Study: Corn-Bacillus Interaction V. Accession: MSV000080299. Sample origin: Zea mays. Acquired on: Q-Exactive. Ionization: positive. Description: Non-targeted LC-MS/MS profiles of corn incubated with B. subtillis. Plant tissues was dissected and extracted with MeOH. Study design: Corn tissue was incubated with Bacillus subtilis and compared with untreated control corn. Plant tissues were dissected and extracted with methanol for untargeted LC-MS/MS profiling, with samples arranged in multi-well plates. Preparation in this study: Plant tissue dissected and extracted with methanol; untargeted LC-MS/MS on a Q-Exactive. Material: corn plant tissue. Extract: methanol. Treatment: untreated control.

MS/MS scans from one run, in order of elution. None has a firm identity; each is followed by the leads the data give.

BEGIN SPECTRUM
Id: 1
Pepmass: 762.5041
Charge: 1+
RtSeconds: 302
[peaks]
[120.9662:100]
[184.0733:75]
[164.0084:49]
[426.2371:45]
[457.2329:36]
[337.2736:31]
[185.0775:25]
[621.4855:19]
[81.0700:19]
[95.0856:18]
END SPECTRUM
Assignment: Composition C41H74NNaO8P+; not identified further. This ion alone may not settle the call.
Fragment ions: 81.0700 C6H9+; 95.0856 C7H11+; 164.0084 C2H8NNaO4P+; 337.2736 C21H37O3+; 426.2371 C20H38NNaO5P+; 621.4855 C39H66NaO4+ loss of C2H8NO4P

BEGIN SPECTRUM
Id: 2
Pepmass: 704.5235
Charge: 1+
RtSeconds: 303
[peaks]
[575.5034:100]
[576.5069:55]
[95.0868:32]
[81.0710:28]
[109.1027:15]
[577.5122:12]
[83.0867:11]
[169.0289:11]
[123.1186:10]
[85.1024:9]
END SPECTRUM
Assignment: Composition C38H75NO8P+; not identified further. A better scan would help confirm this.

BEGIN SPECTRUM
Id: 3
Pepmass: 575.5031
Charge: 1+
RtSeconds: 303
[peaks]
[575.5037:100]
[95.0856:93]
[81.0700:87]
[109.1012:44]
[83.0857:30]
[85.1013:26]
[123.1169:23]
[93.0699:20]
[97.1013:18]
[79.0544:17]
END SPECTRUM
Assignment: Best ion formula, uncertain: C37H67O4+. A better scan would help confirm this.
Fragment ions: 79.0544 C6H7+; 81.0700 C6H9+; 83.0857 C6H11+; 85.1013 C6H13+; 93.0699 C7H9+; 95.0856 C7H11+; 97.1013 C7H13+; 109.1012 C8H13+; 123.1169 C9H15+; 575.5037 C37H67O4+ (precursor)

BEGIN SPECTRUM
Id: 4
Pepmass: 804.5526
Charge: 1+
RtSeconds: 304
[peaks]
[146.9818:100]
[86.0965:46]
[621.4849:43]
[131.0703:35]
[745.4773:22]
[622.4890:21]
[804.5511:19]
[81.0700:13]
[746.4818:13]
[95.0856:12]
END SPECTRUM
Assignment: Tentatively the lipid PC 36:4 (C44H80NO8P, [M+Na]+).
Fragment ions: 81.0700 C6H9+; 86.0965 C5H12N+; 95.0856 C7H11+; 131.0703 C6H11O3+; 146.9818 C2H5NaO4P+; 745.4773 C41H71NaO8P+ loss of C3H9N; 804.5511 C44H80NNaO8P+ (precursor)

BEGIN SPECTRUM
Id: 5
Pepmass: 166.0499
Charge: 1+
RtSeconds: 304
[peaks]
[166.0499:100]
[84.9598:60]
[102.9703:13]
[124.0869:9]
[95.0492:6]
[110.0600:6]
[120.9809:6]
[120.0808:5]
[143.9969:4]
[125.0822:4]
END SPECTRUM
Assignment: Composition C8H8NO3+; not identified further. A better scan would help confirm this.

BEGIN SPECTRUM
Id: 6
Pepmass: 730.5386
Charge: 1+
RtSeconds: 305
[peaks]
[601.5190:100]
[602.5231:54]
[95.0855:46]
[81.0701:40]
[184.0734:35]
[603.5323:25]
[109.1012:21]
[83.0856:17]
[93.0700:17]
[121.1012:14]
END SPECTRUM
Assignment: Tentatively PE-NMe(16:1(9Z)/18:1(11Z)), CCCCCCC=CCCCCCCCCCC(=O)OC(COC(=O)CCCCCCCC=CCCCCCC)COP(=O)(O)OCCNC or a related isomer (C40H76NO8P, [M+H]+). Class: Glycerophospholipids. A better scan would help confirm this.
Fragment ions: 81.0701 C6H9+; 83.0856 C6H11+; 93.0700 C7H9+; 95.0855 C7H11+; 109.1012 C8H13+; 121.1012 C9H13+; 184.0734 C5H15NO4P+; 601.5190 C39H69O4+ loss of CH8NO4P; 603.5323 C39H71O4+ loss of CH6NO4P

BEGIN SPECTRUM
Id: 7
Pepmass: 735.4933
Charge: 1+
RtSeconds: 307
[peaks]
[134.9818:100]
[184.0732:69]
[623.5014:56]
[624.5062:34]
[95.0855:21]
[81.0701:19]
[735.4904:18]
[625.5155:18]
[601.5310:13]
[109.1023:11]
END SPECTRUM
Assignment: Fragments with one fitting formula: 95.0855 C7H11+, 81.0701 C6H9+.

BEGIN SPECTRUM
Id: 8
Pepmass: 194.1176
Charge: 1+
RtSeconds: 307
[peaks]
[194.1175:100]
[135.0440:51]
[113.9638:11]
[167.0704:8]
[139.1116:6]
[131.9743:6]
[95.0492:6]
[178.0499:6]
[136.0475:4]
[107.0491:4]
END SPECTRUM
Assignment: Best ion formula, uncertain: C11H16NO2+.
Fragment ions: 95.0492 C6H7O+ loss of C5H9NO; 107.0491 C7H7O+ loss of C4H9NO; 135.0440 C8H7O2+ loss of C3H9N; 139.1116 C9H15O+ loss of C2HNO; 194.1175 C11H16NO2+ (precursor)

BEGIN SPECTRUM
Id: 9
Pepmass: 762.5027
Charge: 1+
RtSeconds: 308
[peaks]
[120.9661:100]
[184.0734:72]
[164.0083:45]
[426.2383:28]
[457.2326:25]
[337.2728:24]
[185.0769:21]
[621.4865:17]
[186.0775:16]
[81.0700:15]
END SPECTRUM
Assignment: Composition C41H74NNaO8P+; not identified further. Class: Glycerophospholipids. This ion alone may not settle the call.
Fragment ions: 81.0700 C6H9+; 164.0083 C2H8NNaO4P+; 457.2326 C21H39NaO7P+

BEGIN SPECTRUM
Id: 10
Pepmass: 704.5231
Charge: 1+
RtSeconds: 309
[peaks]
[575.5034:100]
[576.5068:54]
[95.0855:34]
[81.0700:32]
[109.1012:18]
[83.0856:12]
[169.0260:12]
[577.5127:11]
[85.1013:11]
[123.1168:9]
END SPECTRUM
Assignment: C38H75NO8P+; most likely C38H71O8P as [M+NH4]+. No structure assigned.
Fragment ions: 81.0700 C6H9+; 83.0856 C6H11+; 85.1013 C6H13+; 95.0855 C7H11+; 109.1012 C8H13+; 123.1168 C9H15+; 169.0260 C4H10O5P+; 575.5034 C37H67O4+ loss of CH8NO4P
Chance of each structure for C38H71O8P [M+NH4]+: CCCCCC=CCC=CCCCCCCCC(=O)OC(COC(=O)CCCCCCCCCCCCCCC)COP(=O)(O)OC (0.30); CCCCCC=CCC=CCCCCCCCC(=O)OCC(COP(=O)(O)OC)OC(=O)CCCCCCCCCCCCCCC (in silico) (0.04); not listed (0.66)

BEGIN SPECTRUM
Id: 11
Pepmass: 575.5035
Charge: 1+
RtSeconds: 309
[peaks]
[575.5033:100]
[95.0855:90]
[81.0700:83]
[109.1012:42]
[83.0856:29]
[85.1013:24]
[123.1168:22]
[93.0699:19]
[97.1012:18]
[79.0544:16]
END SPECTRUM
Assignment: Best ion formula, uncertain: C37H67O4+.
Fragment ions: 79.0544 C6H7+; 81.0700 C6H9+; 83.0856 C6H11+; 85.1013 C6H13+; 93.0699 C7H9+; 95.0855 C7H11+; 97.1012 C7H13+; 109.1012 C8H13+; 123.1168 C9H15+; 575.5033 C37H67O4+ (precursor)

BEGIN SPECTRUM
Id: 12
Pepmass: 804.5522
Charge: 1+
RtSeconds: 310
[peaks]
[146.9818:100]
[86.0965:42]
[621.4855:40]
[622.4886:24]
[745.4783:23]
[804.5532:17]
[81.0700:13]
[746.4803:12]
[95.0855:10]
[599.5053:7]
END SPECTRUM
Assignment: Tentatively the lipid PC 36:4 (C44H80NO8P, [M+Na]+).
Fragment ions: 81.0700 C6H9+; 86.0965 C5H12N+; 95.0855 C7H11+; 146.9818 C2H5NaO4P+; 599.5053 C39H67O4+; 745.4783 C41H71NaO8P+ loss of C3H9N; 804.5532 C44H80NNaO8P+ (precursor)

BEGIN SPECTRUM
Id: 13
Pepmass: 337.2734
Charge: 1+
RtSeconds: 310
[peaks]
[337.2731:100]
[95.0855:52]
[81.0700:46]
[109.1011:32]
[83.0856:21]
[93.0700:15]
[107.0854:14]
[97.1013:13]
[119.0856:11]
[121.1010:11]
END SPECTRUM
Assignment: Tentatively the lipid MG 18:2 (C21H38O4, [M+H-H2O]+).
Fragment ions: 81.0700 C6H9+; 83.0856 C6H11+; 93.0700 C7H9+; 95.0855 C7H11+; 97.1013 C7H13+; 107.0854 C8H11+; 109.1011 C8H13+; 119.0856 C9H11+; 121.1010 C9H13+; 337.2731 C21H37O3+ (precursor)

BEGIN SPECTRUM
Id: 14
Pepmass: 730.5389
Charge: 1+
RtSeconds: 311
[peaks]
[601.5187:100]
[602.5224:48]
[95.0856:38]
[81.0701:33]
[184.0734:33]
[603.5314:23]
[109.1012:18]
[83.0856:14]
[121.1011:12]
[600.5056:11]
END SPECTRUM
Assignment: Tentatively PE-NMe(16:1(9Z)/18:1(11Z)), CCCCCCC=CCCCCCCCCCC(=O)OC(COC(=O)CCCCCCCC=CCCCCCC)COP(=O)(O)OCCNC or a related isomer (C40H76NO8P, [M+H]+). Class: Glycerophospholipids.
Fragment ions: 81.0701 C6H9+; 83.0856 C6H11+; 95.0856 C7H11+; 109.1012 C8H13+; 121.1011 C9H13+; 184.0734 C5H15NO4P+; 601.5187 C39H69O4+ loss of CH8NO4P

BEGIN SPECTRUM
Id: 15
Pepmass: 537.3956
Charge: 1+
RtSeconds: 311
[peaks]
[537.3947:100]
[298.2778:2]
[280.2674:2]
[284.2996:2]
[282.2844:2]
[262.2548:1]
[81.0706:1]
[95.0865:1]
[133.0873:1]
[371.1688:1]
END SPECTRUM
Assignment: Best ion formula, uncertain: C35H53O4+. A better scan would help confirm this.

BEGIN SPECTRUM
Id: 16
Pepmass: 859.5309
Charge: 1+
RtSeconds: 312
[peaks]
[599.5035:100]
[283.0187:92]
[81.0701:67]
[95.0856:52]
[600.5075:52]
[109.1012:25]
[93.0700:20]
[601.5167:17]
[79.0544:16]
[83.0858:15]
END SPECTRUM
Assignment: Tentatively the lipid PI 36:4 (C45H79O13P, [M+H]+).
Fragment ions: 79.0544 C6H7+; 81.0701 C6H9+; 83.0858 C6H11+; 93.0700 C7H9+; 95.0856 C7H11+; 109.1012 C8H13+; 599.5035 C39H67O4+; 601.5167 C39H69O4+

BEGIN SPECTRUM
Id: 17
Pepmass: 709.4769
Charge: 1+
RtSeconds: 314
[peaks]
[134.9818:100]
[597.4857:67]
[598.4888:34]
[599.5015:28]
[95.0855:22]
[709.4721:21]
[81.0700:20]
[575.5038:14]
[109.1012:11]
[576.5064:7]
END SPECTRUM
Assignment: C38H71NaO8P+; most likely C38H71O8P as [M+Na]+. No structure assigned. Class: Glycerophospholipids.
Fragment ions: 81.0700 C6H9+; 95.0855 C7H11+; 109.1012 C8H13+; 134.9818 CH5NaO4P+; 599.5015 C37H68NaO4+ loss of CH3O4P; 709.4721 C38H71NaO8P+ (precursor)
Chance of each structure for C38H71O8P [M+Na]+: CCCCCC=CCC=CCCCCCCCC(=O)OC(COC(=O)CCCCCCCCCCCCCCC)COP(=O)(O)OC (0.30); CCCC=CCC=CCCCCCCCC(=O)OC(COC(=O)CCCCCCCCCCCCCCCCC)COP(=O)(O)OC (0.07); not listed (0.63)

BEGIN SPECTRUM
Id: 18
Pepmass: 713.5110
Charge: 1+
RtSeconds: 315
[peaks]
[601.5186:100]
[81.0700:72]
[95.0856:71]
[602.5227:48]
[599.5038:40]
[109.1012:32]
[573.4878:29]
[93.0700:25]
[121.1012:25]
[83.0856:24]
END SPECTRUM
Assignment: Best ion formula, uncertain: C40H74O8P+. This ion alone may not settle the call.
Fragment ions: 81.0700 C6H9+; 83.0856 C6H11+; 93.0700 C7H9+; 95.0856 C7H11+; 109.1012 C8H13+; 121.1012 C9H13+; 573.4878 C37H65O4+ loss of C3H9O4P; 599.5038 C39H67O4+ loss of CH7O4P; 601.5186 C39H69O4+ loss of CH5O4P

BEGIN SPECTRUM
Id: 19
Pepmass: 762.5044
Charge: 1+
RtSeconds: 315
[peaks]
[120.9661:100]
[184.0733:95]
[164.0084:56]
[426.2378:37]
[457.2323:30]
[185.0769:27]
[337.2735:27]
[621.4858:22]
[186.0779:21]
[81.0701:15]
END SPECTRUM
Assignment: Composition C41H74NNaO8P+; not identified further. This ion alone may not settle the call.
Fragment ions: 81.0701 C6H9+; 164.0084 C2H8NNaO4P+; 337.2735 C21H37O3+; 426.2378 C20H38NNaO5P+; 457.2323 C21H39NaO7P+

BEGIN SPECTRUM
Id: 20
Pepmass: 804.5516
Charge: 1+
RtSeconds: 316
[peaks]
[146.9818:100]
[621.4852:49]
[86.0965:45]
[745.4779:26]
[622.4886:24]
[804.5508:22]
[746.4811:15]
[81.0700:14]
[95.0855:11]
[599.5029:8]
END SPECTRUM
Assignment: Tentatively the lipid PC 36:4 (C44H80NO8P, [M+Na]+).
Fragment ions: 81.0700 C6H9+; 86.0965 C5H12N+; 95.0855 C7H11+; 146.9818 C2H5NaO4P+; 745.4779 C41H71NaO8P+ loss of C3H9N; 804.5508 C44H80NNaO8P+ (precursor)

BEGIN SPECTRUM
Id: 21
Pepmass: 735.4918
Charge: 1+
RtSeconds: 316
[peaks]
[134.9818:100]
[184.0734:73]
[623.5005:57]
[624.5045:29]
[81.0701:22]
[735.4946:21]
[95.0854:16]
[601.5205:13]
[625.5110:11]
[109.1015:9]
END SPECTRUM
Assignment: Fragments with one fitting formula: 109.1015 C8H13+, 95.0854 C7H11+, 81.0701 C6H9+.

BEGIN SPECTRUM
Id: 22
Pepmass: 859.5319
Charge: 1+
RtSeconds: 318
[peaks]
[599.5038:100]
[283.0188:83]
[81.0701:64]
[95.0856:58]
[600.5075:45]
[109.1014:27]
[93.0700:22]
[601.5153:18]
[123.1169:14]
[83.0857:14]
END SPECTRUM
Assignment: Tentatively the lipid PI 36:4 (C45H79O13P, [M+H]+).
Fragment ions: 81.0701 C6H9+; 83.0857 C6H11+; 93.0700 C7H9+; 95.0856 C7H11+; 109.1014 C8H13+; 123.1169 C9H15+; 599.5038 C39H67O4+

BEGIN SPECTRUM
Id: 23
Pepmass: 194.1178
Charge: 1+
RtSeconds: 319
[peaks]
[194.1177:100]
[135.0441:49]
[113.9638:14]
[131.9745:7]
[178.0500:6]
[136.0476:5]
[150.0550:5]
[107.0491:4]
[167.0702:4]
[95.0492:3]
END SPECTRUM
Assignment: Best ion formula, uncertain: C11H16NO2+.
Fragment ions: 95.0492 C6H7O+ loss of C5H9NO; 107.0491 C7H7O+ loss of C4H9NO; 135.0441 C8H7O2+ loss of C3H9N; 150.0550 C8H8NO2+ loss of C3H8; 194.1177 C11H16NO2+ (precursor)

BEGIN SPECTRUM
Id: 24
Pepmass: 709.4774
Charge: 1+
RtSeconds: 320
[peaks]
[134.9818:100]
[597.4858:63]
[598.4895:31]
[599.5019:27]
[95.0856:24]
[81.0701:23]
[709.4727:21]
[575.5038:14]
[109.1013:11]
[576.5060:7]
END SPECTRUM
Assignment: C38H71NaO8P+; most likely C38H71O8P as [M+Na]+. No structure assigned. Class: Glycerophospholipids.
Fragment ions: 81.0701 C6H9+; 95.0856 C7H11+; 109.1013 C8H13+; 134.9818 CH5NaO4P+; 599.5019 C37H68NaO4+ loss of CH3O4P; 709.4727 C38H71NaO8P+ (precursor)
Chance of each structure for C38H71O8P [M+Na]+: CCCCCC=CCC=CCCCCCCCC(=O)OC(COC(=O)CCCCCCCCCCCCCCC)COP(=O)(O)OC (0.30); CCCC=CCC=CCCCCCCCC(=O)OC(COC(=O)CCCCCCCCCCCCCCCCC)COP(=O)(O)OC (0.07); not listed (0.63)

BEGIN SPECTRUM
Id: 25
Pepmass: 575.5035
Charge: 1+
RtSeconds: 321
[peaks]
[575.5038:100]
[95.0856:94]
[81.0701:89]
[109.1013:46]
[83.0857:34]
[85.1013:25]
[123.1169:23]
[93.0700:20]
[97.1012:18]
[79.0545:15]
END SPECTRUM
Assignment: Best ion formula, uncertain: C37H67O4+.
Fragment ions: 79.0545 C6H7+; 81.0701 C6H9+; 83.0857 C6H11+; 85.1013 C6H13+; 93.0700 C7H9+; 95.0856 C7H11+; 97.1012 C7H13+; 109.1013 C8H13+; 123.1169 C9H15+; 575.5038 C37H67O4+ (precursor)

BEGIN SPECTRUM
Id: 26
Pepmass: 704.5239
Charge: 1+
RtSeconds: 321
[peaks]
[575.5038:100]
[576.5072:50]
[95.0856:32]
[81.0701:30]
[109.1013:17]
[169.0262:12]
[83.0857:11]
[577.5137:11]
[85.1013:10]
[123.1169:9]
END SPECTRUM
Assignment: C38H75NO8P+; most likely C38H71O8P as [M+NH4]+. No structure assigned. Class: Glycerophospholipids.
Fragment ions: 81.0701 C6H9+; 83.0857 C6H11+; 85.1013 C6H13+; 95.0856 C7H11+; 109.1013 C8H13+; 123.1169 C9H15+; 169.0262 C4H10O5P+; 575.5038 C37H67O4+ loss of CH8NO4P
Chance of each structure for C38H71O8P [M+NH4]+: CCCCCC=CCC=CCCCCCCCC(=O)OC(COC(=O)CCCCCCCCCCCCCCC)COP(=O)(O)OC (0.30); CCCCCC=CCC=CCCCCCCCC(=O)OCC(COP(=O)(O)OC)OC(=O)CCCCCCCCCCCCCCC (in silico) (0.04); not listed (0.66)

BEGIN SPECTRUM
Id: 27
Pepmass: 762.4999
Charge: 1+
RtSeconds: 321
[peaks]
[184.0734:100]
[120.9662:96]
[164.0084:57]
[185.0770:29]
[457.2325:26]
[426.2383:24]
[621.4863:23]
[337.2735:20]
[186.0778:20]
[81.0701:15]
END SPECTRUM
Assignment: Fragments with one fitting formula: 81.0701 C6H9+.

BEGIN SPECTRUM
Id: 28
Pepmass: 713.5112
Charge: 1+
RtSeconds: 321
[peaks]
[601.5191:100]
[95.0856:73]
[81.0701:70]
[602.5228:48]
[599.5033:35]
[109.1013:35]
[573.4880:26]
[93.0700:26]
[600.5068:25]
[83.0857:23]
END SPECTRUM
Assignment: Best ion formula, uncertain: C40H74O8P+. This ion alone may not settle the call.
Fragment ions: 81.0701 C6H9+; 83.0857 C6H11+; 93.0700 C7H9+; 95.0856 C7H11+; 109.1013 C8H13+; 573.4880 C37H65O4+ loss of C3H9O4P; 599.5033 C39H67O4+ loss of CH7O4P; 601.5191 C39H69O4+ loss of CH5O4P

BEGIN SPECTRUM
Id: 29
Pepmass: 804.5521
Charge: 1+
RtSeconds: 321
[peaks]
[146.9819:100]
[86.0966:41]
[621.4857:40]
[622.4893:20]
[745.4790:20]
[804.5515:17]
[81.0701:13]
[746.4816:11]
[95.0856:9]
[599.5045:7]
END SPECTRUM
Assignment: Tentatively the lipid PC 36:4 (C44H80NO8P, [M+Na]+).
Fragment ions: 81.0701 C6H9+; 86.0966 C5H12N+; 95.0856 C7H11+; 146.9819 C2H5NaO4P+; 745.4790 C41H71NaO8P+ loss of C3H9N; 804.5515 C44H80NNaO8P+ (precursor)

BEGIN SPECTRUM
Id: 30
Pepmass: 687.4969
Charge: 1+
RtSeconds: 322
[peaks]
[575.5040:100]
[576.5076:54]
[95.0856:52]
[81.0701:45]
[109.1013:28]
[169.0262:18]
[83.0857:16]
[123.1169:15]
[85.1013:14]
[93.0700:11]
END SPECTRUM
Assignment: C38H72O8P+; most likely C38H71O8P as [M+H]+. No structure assigned. Class: Glycerophospholipids.
Fragment ions: 81.0701 C6H9+; 83.0857 C6H11+; 85.1013 C6H13+; 93.0700 C7H9+; 95.0856 C7H11+; 109.1013 C8H13+; 123.1169 C9H15+; 169.0262 C4H10O5P+; 575.5040 C37H67O4+ loss of CH5O4P
Chance of each structure for C38H71O8P [M+H]+: CCCCCC=CCC=CCCCCCCCC(=O)OC(COC(=O)CCCCCCCCCCCCCCC)COP(=O)(O)OC (0.21); CCCCCCCC=CCCCCCCCC(=O)OCC(COP(=O)(O)OC)OC(=O)CCCCCCCC=CCCCCCCC (0.05); not listed (0.74)

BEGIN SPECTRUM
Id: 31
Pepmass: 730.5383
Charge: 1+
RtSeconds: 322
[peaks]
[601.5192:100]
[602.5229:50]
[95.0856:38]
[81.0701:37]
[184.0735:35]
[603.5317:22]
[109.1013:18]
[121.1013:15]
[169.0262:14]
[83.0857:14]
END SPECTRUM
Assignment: Tentatively PE-NMe(16:1(9Z)/18:1(11Z)), CCCCCCC=CCCCCCCCCCC(=O)OC(COC(=O)CCCCCCCC=CCCCCCC)COP(=O)(O)OCCNC or a related isomer (C40H76NO8P, [M+H]+). Class: Glycerophospholipids. A better scan would help confirm this.
Fragment ions: 81.0701 C6H9+; 83.0857 C6H11+; 95.0856 C7H11+; 109.1013 C8H13+; 121.1013 C9H13+; 169.0262 C4H10O5P+; 184.0735 C5H15NO4P+; 601.5192 C39H69O4+ loss of CH8NO4P; 603.5317 C39H71O4+ loss of CH6NO4P

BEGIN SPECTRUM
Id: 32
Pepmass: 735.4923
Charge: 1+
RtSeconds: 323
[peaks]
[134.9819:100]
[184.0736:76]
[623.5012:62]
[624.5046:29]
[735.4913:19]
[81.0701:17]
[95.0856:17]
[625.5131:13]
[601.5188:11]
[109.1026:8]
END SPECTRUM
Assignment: Fragments with one fitting formula: 95.0856 C7H11+, 81.0701 C6H9+.

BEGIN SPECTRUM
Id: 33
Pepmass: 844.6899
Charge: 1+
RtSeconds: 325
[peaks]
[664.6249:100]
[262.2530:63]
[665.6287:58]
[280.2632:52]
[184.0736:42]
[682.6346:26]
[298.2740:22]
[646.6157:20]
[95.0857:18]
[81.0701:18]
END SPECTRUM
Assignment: Losses from the precursor: C6H10O5 to 682.6346, C6H12O6 to 664.6249. Fragments with one fitting formula: 95.0857 C7H11+, 81.0701 C6H9+. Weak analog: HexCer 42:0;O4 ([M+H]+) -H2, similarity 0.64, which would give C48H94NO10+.

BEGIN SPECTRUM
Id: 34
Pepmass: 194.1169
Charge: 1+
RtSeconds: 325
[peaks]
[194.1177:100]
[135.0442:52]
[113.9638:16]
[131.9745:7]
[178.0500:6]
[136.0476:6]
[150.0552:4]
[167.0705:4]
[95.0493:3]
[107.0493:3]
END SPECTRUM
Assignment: Best ion formula, uncertain: C11H16NO2+.
Fragment ions: 95.0493 C6H7O+ loss of C5H9NO; 107.0493 C7H7O+ loss of C4H9NO; 135.0442 C8H7O2+ loss of C3H9N; 150.0552 C8H8NO2+ loss of C3H8; 194.1177 C11H16NO2+ (precursor)
